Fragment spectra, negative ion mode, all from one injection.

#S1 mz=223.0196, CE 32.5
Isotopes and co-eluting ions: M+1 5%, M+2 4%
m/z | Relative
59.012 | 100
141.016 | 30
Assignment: Reads as salt cluster ion (C6H9O6Na2-). tR 32 s.

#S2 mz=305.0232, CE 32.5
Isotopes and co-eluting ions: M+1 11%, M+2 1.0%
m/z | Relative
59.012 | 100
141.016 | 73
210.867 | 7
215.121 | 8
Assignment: Reads as salt cluster ion (C8H12O8Na3-). A better scan would help confirm this. tR 34 s.

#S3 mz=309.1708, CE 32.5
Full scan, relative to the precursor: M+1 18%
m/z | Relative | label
57.983 | 6 | 
63.016 | 5 | 
99.007 | 100 | 
117.018 | 6 | 
143.107 | 41 | C8H15O2-
152.083 | 12 | C9H12O2-•
167.107 | 7 | C10H15O2-
208.110 | 13 | C12H16O3-•
209.154 | 45 | C13H21O2-
265.180 | 15 | C16H25O3- loss of CO2
Assignment: Composition C17H25O5-; not identified further. tR 44 s.

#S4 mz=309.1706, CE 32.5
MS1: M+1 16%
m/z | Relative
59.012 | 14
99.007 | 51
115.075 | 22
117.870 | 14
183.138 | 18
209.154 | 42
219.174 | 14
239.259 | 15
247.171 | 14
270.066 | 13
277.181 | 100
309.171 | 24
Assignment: Composition C17H25O5-; not identified further. A better scan would help confirm this. tR 61 s.

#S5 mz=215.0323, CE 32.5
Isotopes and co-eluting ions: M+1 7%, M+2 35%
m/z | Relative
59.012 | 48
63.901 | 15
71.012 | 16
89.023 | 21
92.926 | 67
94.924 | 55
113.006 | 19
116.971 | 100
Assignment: Likely inorganic or metal-containing ion. tR 23 s.

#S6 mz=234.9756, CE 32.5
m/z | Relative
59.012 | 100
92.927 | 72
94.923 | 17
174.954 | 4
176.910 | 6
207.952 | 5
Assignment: Likely inorganic or metal-containing ion. The spectrum may be mixed. tR 24 s.

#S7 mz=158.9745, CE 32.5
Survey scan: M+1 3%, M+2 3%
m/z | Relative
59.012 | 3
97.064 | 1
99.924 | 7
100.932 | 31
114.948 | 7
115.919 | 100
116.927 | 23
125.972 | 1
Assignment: Likely inorganic or metal-containing ion. tR 82 s.

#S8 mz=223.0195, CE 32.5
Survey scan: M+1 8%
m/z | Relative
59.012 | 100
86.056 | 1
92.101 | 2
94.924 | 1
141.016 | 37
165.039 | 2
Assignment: Reads as salt cluster ion (C6H9O6Na2-). tR 15 s.

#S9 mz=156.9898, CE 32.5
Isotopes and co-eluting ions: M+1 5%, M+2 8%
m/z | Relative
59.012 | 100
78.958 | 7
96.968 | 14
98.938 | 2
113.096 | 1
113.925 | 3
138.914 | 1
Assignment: Neutral losses: C2H4O2 to 96.968, H3PO4 to 59.012. Formula: undetermined. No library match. tR 27 s.

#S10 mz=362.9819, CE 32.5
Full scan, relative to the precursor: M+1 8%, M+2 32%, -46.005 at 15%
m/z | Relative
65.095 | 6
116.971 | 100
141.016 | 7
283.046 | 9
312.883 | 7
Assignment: Likely inorganic or metal-containing ion. tR 27 s.

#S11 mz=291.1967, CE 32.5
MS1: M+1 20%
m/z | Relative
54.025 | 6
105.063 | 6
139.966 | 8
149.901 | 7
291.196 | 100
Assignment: Composition C18H27O3-; not identified further. A better scan would help confirm this. tR 114 s.

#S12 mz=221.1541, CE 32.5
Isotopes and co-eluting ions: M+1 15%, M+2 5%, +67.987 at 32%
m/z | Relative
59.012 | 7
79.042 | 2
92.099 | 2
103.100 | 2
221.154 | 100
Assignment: Composition C14H21O2-; not identified further. Possibly formed in the source. tR 58 s.

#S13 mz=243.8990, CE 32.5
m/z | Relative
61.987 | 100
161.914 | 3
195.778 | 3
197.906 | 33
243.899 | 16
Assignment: Likely inorganic or metal-containing ion. tR 95 s.

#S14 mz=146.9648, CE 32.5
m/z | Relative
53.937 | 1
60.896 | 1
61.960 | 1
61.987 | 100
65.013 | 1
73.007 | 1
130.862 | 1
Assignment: Likely inorganic or metal-containing ion. tR 57 s.

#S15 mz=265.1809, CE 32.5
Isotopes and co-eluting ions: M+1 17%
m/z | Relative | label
55.973 | 4 | 
134.982 | 4 | 
160.995 | 5 | 
247.170 | 100 | C16H23O2- loss of H2O
Assignment: Ion C16H25O3-, likely [M-H]- of C16H26O3; structure open. tR 97 s.

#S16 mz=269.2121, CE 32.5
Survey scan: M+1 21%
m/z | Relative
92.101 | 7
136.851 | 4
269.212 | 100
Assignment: Tentative composition C16H29O3-. A better scan would help confirm this. tR 103 s.

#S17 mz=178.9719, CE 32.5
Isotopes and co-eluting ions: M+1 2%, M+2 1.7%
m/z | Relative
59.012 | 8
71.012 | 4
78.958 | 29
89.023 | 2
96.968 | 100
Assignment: Reads as salt cluster ion (C2H5O6PNa-). tR 29 s.

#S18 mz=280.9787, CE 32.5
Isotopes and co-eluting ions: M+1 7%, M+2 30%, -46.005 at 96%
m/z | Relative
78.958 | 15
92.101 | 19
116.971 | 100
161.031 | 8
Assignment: Likely inorganic or metal-containing ion. tR 27 s.

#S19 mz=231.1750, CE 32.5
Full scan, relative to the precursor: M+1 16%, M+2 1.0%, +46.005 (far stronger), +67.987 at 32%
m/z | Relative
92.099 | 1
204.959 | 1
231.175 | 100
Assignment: Composition C16H23O-; not identified further. Possibly formed in the source. tR 98 s.

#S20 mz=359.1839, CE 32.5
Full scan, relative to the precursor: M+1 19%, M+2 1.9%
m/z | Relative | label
59.012 | 14 | 
61.889 | 4 | 
64.005 | 4 | 
92.099 | 6 | 
110.894 | 4 | 
137.002 | 5 | 
176.132 | 5 | 
277.180 | 39 | C17H25O3- loss of C2H3NaO2
299.163 | 100 | C17H24NaO3- loss of C2H4O2
Assignment: Tentative composition C19H28NaO5-. Another ion of the same compound would help confirm this. tR 97 s.

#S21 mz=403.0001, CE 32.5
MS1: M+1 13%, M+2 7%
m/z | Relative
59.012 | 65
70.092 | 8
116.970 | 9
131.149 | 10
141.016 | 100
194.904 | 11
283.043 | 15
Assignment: Reads as salt cluster ion (C8H15O12PNa3-). tR 26 s.

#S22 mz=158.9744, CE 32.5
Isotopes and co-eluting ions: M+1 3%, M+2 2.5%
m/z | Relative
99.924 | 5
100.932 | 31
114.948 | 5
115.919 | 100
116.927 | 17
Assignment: Likely inorganic or metal-containing ion. tR 101 s.

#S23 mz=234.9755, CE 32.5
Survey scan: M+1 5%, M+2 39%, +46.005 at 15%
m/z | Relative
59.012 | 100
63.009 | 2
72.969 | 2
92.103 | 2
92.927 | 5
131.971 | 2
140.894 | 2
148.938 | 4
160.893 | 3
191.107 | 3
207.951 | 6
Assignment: Likely inorganic or metal-containing ion. A better scan would help confirm this. tR 33 s.

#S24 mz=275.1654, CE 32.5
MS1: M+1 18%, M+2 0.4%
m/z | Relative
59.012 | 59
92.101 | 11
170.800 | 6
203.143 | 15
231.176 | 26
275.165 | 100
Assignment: Ion C17H23O3-, likely [M-H]- of C17H24O3; structure open. tR 82 s.

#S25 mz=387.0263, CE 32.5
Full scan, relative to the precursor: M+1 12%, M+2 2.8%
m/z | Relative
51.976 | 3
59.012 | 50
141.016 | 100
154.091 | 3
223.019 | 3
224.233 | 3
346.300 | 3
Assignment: Reads as salt cluster ion (C10H15O10Na4-). tR 25 s.

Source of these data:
Organism or sample type: Homo sapiens
Acquired on: Thermo Q Exactive Orbitrap
Material: cultured CD34+-derived reticulocytes
Extract: MeOH:MeCN:H2O (5:3:2)
Method: lipidomics, negative mode
Dataset: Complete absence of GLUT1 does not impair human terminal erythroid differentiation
